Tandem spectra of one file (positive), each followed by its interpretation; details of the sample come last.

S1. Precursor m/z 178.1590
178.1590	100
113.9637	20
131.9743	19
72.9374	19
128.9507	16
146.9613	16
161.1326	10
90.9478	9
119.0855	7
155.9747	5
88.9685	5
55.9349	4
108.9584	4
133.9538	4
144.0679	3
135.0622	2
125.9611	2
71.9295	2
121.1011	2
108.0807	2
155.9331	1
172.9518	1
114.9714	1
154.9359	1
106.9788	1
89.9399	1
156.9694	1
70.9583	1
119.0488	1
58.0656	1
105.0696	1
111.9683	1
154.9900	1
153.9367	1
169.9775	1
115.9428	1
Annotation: Ion formula probably C12H20N+. RT = 614 s

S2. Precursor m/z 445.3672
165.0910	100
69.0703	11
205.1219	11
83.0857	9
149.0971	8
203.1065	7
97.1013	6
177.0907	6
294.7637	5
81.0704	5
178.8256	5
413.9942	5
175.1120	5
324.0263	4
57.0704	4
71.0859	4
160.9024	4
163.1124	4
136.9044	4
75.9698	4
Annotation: Ion C29H49O3+, likely [M+H]+ of C29H48O3; structure open. Class: Prenol lipids. (p = 0.73). RT = 432 s.
Peak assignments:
- m/z 57.0704 C4H9+
- m/z 69.0703 C5H9+
- m/z 71.0859 C5H11+
- m/z 81.0704 C6H9+
- m/z 83.0857 C6H11+
- m/z 97.1013 C7H13+
- m/z 149.0971 C10H13O+
- m/z 163.1124 C11H15O+
- m/z 165.0910 C10H13O2+
- m/z 175.1120 C12H15O+
- m/z 177.0907 C11H13O2+
- m/z 203.1065 C13H15O2+
- m/z 205.1219 C13H17O2+
Candidates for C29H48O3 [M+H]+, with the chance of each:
- 13% Cc1c(C)c2c(c(C)c1O)CC(=O)C(C)(CCCC(C)CCCC(C)CCCC(C)C)O2
- 3% Cc1c(C)c2c(c(C)c1O)CCC(C)(CCCC(C)CCCC(C)CCCC1(C)CO1)O2 (in silico)
- 84% none of these

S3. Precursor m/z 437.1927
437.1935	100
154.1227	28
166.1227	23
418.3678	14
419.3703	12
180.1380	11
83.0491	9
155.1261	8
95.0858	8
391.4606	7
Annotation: Low-mass fragments fit 166.1227 C10H16NO+, 154.1227 C9H16NO+, 95.0858 C7H11+, 83.0491 C5H7O+. RT = 434 s

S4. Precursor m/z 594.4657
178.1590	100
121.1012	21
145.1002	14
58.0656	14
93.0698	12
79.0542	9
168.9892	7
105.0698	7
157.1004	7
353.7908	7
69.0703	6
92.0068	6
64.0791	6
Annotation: Low-mass fragments fit 121.1012 C9H13+, 105.0698 C8H9+, 93.0698 C7H9+, 79.0542 C6H7+, 69.0703 C5H9+, 58.0656 C3H8N+. Candidate ion formulas, none certain: C42H60NO+ 0.24. RT = 526 s

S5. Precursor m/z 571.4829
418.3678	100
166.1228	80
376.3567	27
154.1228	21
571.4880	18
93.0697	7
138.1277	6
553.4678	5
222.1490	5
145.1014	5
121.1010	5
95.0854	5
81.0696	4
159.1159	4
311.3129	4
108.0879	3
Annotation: Candidate ion formulas, none certain: C36H63N2O3+ 0.86. Top candidate: [M+H]+ of C36H62N2O3. Under C36H63N2O3+: fragments: 418.3678 C27H48NO2+, 376.3567 C25H46NO+, 222.1490 C13H20NO2+, 166.1228 C10H16NO+, 154.1228 C9H16NO+, 145.1014 C11H13+, 138.1277 C9H16N+, 121.1010 C9H13+, 95.0854 C7H11+, 93.0697 C7H9+, 81.0696 C6H9+. RT = 474 s

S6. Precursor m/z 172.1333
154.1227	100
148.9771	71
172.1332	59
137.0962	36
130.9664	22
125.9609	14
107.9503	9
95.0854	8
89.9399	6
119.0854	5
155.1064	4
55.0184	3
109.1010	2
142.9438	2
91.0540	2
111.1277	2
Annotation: [M+H]+ of C9H17NO2; a weak lead is gabapentin, NCC1(CC(=O)O)CCCCC1 or something close to it. Class: Carboxylic acids and derivatives. (p = 0.67). RT = 655 s.
Peak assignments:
- m/z 95.0854 C7H11+ (C2H7NO2 lost)
- m/z 119.0854 C9H11+ (2 H2O + NH3 lost)
- m/z 137.0962 C9H13O+ (H2O + NH3 lost)
- m/z 154.1227 C9H16NO+ (H2O lost)
- m/z 155.1064 C9H15O2+ (NH3 lost)
- m/z 172.1332 C9H18NO2+ (precursor)
Candidates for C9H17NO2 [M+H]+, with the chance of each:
- 39% gabapentin, NCC1(CC(=O)O)CCCCC1
- 61% none of these

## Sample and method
Organism: Homo sapiens
Acquired on: Q Exactive
Study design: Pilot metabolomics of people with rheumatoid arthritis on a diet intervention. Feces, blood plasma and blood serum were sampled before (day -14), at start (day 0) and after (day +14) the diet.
Time: day 0 of diet
Clinical group: rheumatoid arthritis
Material: feces
Treatment: Rox diet
Data set: Pilot Data - Human Rheumatoid arthritis
